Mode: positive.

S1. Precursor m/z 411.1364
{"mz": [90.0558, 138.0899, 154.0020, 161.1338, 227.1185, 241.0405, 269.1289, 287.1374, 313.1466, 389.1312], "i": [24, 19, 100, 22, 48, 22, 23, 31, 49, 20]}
By mass alone: 161.1338 C12H17+, 90.0558 C3H8NO2+. Retention 278 s.

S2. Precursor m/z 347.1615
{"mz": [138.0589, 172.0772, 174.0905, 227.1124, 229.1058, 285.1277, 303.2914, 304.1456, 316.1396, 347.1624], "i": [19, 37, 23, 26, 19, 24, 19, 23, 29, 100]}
Composition C18H23N2O5+; not identified further. A better scan would help confirm this. Retention 280 s.

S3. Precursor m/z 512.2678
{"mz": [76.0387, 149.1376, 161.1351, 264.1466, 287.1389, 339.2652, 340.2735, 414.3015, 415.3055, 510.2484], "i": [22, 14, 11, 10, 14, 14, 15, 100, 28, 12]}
Best ion formula, uncertain: C26H42NO7S+. A better scan would help confirm this. Confidence 0.77. Retention 281 s.
Peaks: 76.0387 C2H6NO2+; 264.1466 C11H22NO6+; 287.1389 C13H21NO6+•; 414.3015 C26H40NO3+

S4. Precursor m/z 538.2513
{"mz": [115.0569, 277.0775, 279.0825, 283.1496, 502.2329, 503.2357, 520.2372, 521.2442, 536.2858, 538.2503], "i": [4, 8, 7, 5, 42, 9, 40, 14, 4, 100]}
Mass differences fit 2 H2O to 502.2329. Retention 297 s.

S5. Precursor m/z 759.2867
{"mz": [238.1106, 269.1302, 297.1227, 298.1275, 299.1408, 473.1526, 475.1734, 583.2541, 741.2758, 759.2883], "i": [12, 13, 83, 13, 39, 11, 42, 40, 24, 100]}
Mass differences fit H2O to 741.2758, C6H8O6 to 583.2541. Retention 297 s.

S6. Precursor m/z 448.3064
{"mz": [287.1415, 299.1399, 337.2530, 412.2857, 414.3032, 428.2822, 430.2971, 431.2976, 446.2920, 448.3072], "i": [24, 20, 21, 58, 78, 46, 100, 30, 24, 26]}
[M+H-H2O]+ of C26H43NO6; a weak lead is glycocholic acid, CC(CCC(=O)NCC(=O)O)C1CCC2C3C(O)CC4CC(O)CCC4(C)C3CC(O)C12C or something close to it. Retention 298 s.

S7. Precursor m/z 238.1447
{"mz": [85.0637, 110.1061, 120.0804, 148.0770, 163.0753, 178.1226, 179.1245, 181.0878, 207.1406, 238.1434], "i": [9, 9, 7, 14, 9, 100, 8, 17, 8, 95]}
Best ion formula, uncertain: C13H20NO3+. Confidence 0.79. Retention 298 s.
Peaks: 120.0804 C8H10N+; 148.0770 C9H10NO+; 163.0753 C10H11O2+; 178.1226 C11H16NO+; 181.0878 C10H13O3+; 238.1434 C13H20NO3+ precursor

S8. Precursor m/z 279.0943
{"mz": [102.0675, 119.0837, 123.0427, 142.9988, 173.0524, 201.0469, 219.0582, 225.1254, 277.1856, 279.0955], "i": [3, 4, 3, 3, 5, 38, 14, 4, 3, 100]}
[M+H]+ of C18H15OP; best candidate, uncertain: Triphenylphosphine oxide, O=P(c1ccccc1)(c1ccccc1)c1ccccc1. Likely class: Benzene and substituted derivatives. Confidence 0.62. Retention 304 s.
Peaks: 201.0469 C12H10OP+; 279.0955 C18H16OP+ precursor
Candidates for C18H15OP [M+H]+, with the chance of each: Triphenylphosphine oxide, O=P(c1ccccc1)(c1ccccc1)c1ccccc1, p=62%; something else, p=38%

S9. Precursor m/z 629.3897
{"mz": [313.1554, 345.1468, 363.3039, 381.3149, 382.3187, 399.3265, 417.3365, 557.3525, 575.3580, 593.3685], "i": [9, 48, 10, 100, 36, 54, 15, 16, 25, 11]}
Ion C33H57O11+, likely [M+H]+ of C33H56O11; structure open. Retention 305 s.

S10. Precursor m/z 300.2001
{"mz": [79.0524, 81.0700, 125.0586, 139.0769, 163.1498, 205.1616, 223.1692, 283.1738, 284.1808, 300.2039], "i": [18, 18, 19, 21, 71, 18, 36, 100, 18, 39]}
Best ion formula, uncertain: C16H30NO2S+. Confidence 0.86. Retention 311 s.
Peaks: 81.0700 C6H9+; 139.0769 C8H11O2+; 163.1498 C12H19+; 223.1692 C14H23O2+; 283.1738 C16H27O2S+; 300.2039 C16H30NO2S+ precursor

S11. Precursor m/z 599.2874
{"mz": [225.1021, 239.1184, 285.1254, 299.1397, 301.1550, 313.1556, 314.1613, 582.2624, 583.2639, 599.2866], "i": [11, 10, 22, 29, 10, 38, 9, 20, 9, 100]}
[M+H]+ of C34H38N4O6; a weak lead is C=CC1=C(C)C(=Cc2[nH]c(Cc3[nH]c(C=C4NC(=O)C(C)=C4C=C)c(C)c3CCC(=O)O)c(CCC(=O)OC)c2C)NC1=O or something close to it. Likely class: Tetrapyrroles and derivatives. Confidence 0.51. Retention 314 s.
Peaks: 225.1021 C14H13N2O+; 239.1184 C15H15N2O+; 285.1254 C16H17N2O3+; 299.1397 C17H19N2O3+; 301.1550 C17H21N2O3+; 313.1556 C18H21N2O3+; 582.2624 C34H36N3O6+; 599.2866 C34H39N4O6+ precursor
Candidates for C34H38N4O6 [M+H]+, with the chance of each: C=CC1=C(C)C(=Cc2[nH]c(Cc3[nH]c(C=C4NC(=O)C(C)=C4C=C)c(C)c3CCC(=O)O)c(CCC(=O)OC)c2C)NC1=O, p=12%; C=CC1=C(C)C(=O)NC1=Cc1[nH]c(Cc2[nH]c(C=C3NC(=O)C(C)=C3C=C)c(C)c2CCC(=O)OC)c(CCC(=O)O)c1C, p=4%; something else, p=84%

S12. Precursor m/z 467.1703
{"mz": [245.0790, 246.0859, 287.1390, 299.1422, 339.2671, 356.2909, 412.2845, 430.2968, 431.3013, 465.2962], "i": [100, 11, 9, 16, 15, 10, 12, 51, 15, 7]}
Best ion formula, uncertain: C24H28NaO8+. A better scan would help confirm this. Retention 317 s.

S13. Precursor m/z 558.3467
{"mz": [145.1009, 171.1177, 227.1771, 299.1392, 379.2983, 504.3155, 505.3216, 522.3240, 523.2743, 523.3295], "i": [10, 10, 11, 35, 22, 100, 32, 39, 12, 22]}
Ion C29H52NO7S+, likely [M+H]+ of C29H51NO7S; structure open. A better scan would help confirm this. Confidence 0.74. Retention 317 s.
Peaks: 171.1177 C13H15+; 299.1392 C14H21NO6+•; 504.3155 C29H46NO4S+; 522.3240 C29H48NO5S+
Candidates for C29H51NO7S [M+H]+, with the chance of each: CC(CCCC(C)C1CCC2C3C(O)CC4CC(O)CCC4(C)C3CC(O)C12C)C(=O)NCCS(=O)(=O)O, p=26%; CC(CCCC(C)C1CCC2C3C(O)CC4CC(O)CC(O)C4(C)C3CCC12C)C(=O)NCCS(=O)(=O)O, p=4%; CC(C)C(CS(=O)(=O)O)NC(=O)CCC(C)C1CCC2C3C(O)CC4CC(O)CCC4(C)C3CC(O)C12C, p=3%; something else, p=67%

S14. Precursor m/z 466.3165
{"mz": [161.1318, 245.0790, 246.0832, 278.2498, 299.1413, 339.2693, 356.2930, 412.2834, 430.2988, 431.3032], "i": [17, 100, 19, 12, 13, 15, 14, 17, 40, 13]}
Best ion formula, uncertain: C26H44NO6+. Retention 318 s.

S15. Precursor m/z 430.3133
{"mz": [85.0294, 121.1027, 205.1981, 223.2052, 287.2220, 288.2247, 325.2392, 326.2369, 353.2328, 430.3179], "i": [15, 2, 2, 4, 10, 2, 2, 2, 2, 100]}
By mass alone: 121.1027 C9H13+, 85.0294 C4H5O2+. Retention 319 s.

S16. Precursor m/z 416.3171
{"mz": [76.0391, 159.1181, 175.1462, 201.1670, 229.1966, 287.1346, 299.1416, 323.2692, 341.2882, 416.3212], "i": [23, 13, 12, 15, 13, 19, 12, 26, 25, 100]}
By mass alone: 159.1181 C12H15+, 76.0391 C2H6NO2+. Retention 320 s.

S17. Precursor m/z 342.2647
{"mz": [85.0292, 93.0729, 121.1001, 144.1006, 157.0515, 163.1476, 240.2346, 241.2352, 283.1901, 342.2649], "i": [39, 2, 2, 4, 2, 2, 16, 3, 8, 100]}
Composition C19H36NO4+; not identified further. A better scan would help confirm this. Confidence 0.97. Retention 321 s.
Peaks: 85.0292 C4H5O2+; 240.2346 C15H30NO+; 283.1901 C16H27O4+; 342.2649 C19H36NO4+ precursor

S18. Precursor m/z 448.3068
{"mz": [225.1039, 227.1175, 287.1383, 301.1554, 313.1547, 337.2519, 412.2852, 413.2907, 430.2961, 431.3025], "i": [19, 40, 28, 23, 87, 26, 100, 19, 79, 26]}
Composition C26H42NO5+; not identified further. Retention 323 s.

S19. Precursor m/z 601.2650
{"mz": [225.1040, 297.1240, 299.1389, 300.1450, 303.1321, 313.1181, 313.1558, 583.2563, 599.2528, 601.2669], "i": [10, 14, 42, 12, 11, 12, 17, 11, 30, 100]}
Best ion formula, uncertain: C33H37N4O7+. Likely class: Tetrapyrroles and derivatives. Confidence 0.61. Retention 324 s.
Peaks: 225.1040 C14H13N2O+; 297.1240 C17H17N2O3+; 299.1389 C17H19N2O3+; 303.1321 C11H19N4O6+; 313.1181 C17H17N2O4+; 313.1558 C18H21N2O3+; 583.2563 C33H35N4O6+; 601.2669 C33H37N4O7+ precursor
Candidates for C33H36N4O7 [M+H]+, with the chance of each: C=CC1=C(C)C(=Cc2[nH]c(Cc3[nH]c(C=C4NC(=O)C(C)=C4C=C)c(C)c3CCC(=O)O)c(CCC(=O)O)c2C)N(O)C1=O, p=14%; C=CC1=C(C)C(=Cc2[nH]c(CC3=C(CCC(=O)O)C4(C)OC5(C=C4N3)NC(=O)C(C)=C5C=C)c(CCC(=O)O)c2C)NC1=O, p=6%; C=CC1=C(C)C(=O)NC1=Cc1[nH]c(CC2=C(CCC(=O)O)C3(C)OC4(C=C3N2)NC(=O)C(C=C)=C4C)c(CCC(=O)O)c1C, p=5%; C=CC1=C(C)C(=Cc2[nH]c(Cc3[nH]c(C=C4NC(=O)C(C)=C4C=C)c(C)c3CCC(=O)O)c(CCC(=O)O)c2C)[NH+]([O-])C1=O, p=4%; something else, p=71%

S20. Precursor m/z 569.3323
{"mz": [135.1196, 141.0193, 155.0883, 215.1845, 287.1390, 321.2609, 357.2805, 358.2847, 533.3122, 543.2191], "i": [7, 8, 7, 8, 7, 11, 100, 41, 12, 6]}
Ion C30H49O10+, likely [M+H]+ of C30H48O10; structure open. Likely class: Steroids and steroid derivatives. Confidence 0.82. Retention 327 s.
Peaks: 141.0193 C6H5O4+; 357.2805 C24H37O2+; 533.3122 C30H45O8+
Candidates for C30H48O10 [M+H]+, with the chance of each: deoxycholoyl-24-O-(beta-glucuronate), CC(CCC(=O)OC1OC(C(=O)O)C(O)C(O)C1O)C1CCC2C3CCC4CC(O)CCC4(C)C3CC(O)C12C, p=7%; hyodeoxycholate 6-O-(beta-glucuronate), CC(CCC(=O)O)C1CCC2C3CC(OC4OC(C(=O)O)C(O)C(O)C4O)C4CC(O)CCC4(C)C3CCC12C, p=6%; something else, p=87%

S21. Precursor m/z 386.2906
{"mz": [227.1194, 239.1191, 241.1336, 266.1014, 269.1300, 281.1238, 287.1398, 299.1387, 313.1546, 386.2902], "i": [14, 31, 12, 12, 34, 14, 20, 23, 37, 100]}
Best ion formula, uncertain: C21H40NO5+. A better scan would help confirm this. Much of the strong signal is not assigned to this ion. Retention 328 s.

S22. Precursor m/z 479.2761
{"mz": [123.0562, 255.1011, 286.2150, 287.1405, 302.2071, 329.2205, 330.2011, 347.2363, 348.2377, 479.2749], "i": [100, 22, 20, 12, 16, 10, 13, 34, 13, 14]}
Composition C25H39N2O7+; not identified further. A better scan would help confirm this. Confidence 0.90. Retention 329 s.
Peaks: 123.0562 C6H7N2O+; 287.1405 C16H19N2O3+; 330.2011 C24H26O+•; 347.2363 C20H31N2O3+; 479.2749 C25H39N2O7+ precursor

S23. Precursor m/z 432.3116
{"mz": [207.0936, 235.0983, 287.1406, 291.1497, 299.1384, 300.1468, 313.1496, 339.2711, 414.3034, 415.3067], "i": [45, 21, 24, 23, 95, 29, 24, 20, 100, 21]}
Composition C26H42NO4+; not identified further. Retention 338 s.

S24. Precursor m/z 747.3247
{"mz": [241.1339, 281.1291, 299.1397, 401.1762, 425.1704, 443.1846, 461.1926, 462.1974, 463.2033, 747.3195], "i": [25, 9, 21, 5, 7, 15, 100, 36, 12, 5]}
[M+H]+ of C39H46N4O11; a weak lead is C=CC1=C(C)C(=Cc2[nH]c(Cc3[nH]c(C=C4NC(=O)C(C)=C4C=C)c(C)c3CCC(=O)OCC3OC(O)C(O)C(O)C3O)c(CCC(=O)O)c2C)NC1=O or something close to it. Confidence 0.52. Retention 341 s.
Peaks: 241.1339 C15H17N2O+; 281.1291 C17H17N2O2+; 299.1397 C17H19N2O3+; 443.1846 C23H27N2O7+; 747.3195 C39H47N4O11+ precursor
Candidates for C39H46N4O11 [M+H]+, with the chance of each: C=CC1=C(C)C(=Cc2[nH]c(Cc3[nH]c(C=C4NC(=O)C(C)=C4C=C)c(C)c3CCC(=O)OCC3OC(O)C(O)C(O)C3O)c(CCC(=O)O)c2C)NC1=O, p=8%; C=CC1=C(C)C(=Cc2[nH]c(Cc3[nH]c(C=C4NC(=O)C(C)=C4C=C)c(C)c3CCC(=O)O)c(CCC(=O)OC3OC(CO)C(O)C(O)C3O)c2C)NC1=O, p=8%; C=CC1=C(C)C(=Cc2[nH]c(Cc3[nH]c(C=C4NC(=O)C(C)=C4C=C)c(C)c3CCC(=O)O)c(CCC(=O)OC3C(O)OC(CO)C(O)C3O)c2C)NC1=O (in silico), p=3%; something else, p=81%

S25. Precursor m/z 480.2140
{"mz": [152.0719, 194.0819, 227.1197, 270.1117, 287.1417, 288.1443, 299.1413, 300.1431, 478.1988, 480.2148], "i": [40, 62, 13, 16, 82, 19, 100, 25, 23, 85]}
Ion C26H30N3O6+, likely [M+H]+ of C26H29N3O6; structure open. Likely class: Tetrapyrroles and derivatives. Confidence 0.89. Retention 344 s.
Peaks: 152.0719 C8H10NO2+; 194.0819 C10H12NO3+; 227.1197 C14H15N2O+; 270.1117 C13H18O6+•; 287.1417 C16H19N2O3+; 299.1413 C17H19N2O3+; 480.2148 C26H30N3O6+ precursor
Candidates for C26H29N3O6 [M+H]+, with the chance of each: C=CC1=C(C)C(=Cc2[nH]c(Cc3[nH]c(C=O)c(C)c3CCC(=O)O)c(CCC(=O)O)c2C)NC1=O, p=14%; C=CC1=C(C)C(=O)NC1=Cc1[nH]c(Cc2[nH]c(C=O)c(C)c2CCC(=O)O)c(CCC(=O)O)c1C, p=14%; something else, p=72%

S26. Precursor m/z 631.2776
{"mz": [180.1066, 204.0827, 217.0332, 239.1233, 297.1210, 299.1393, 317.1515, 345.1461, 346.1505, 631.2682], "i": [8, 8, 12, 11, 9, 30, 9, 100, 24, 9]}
Best ion formula, uncertain: C34H39N4O8+. Confidence 0.89. Retention 345 s.
Peaks: 204.0827 C15H10N+; 217.0332 C6H7N3O6+•; 297.1210 C12H17N4O5+; 299.1393 C17H19N2O3+; 317.1515 C17H21N2O4+; 345.1461 C18H21N2O5+

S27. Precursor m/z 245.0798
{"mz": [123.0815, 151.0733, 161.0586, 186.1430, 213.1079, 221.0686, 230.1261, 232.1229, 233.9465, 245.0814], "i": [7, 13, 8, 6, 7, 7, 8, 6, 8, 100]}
Best ion formula, uncertain: C12H14NaO4+. A better scan would help confirm this. Retention 346 s.

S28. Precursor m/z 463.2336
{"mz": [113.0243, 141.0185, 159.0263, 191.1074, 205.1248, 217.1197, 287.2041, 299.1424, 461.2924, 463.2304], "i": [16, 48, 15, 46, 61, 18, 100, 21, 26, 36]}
Best ion formula, uncertain: C25H35O8+. A better scan would help confirm this. Retention 348 s.

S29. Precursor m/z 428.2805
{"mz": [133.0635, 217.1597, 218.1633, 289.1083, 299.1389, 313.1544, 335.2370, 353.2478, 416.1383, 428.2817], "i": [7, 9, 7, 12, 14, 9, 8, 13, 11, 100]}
Best ion formula, uncertain: C26H38NO4+. A better scan would help confirm this. Retention 364 s.

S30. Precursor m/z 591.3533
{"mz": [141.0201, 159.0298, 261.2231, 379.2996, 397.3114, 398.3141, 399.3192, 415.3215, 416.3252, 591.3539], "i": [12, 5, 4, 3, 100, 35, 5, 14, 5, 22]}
Best ion formula, uncertain: C33H51O9+. Likely class: Steroids and steroid derivatives. Confidence 0.72. Retention 366 s.
Peaks: 159.0298 C6H7O5+; 397.3114 C27H41O2+; 415.3215 C27H43O3+; 591.3539 C33H51O9+ precursor

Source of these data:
Source: Homo sapiens
Instrument: maXis 4G
Preparation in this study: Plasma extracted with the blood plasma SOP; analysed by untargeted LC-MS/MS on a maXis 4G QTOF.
Clinical group: liver cirrhosis
Material: blood plasma
Dataset: Nobel twin study blood plasma
Repository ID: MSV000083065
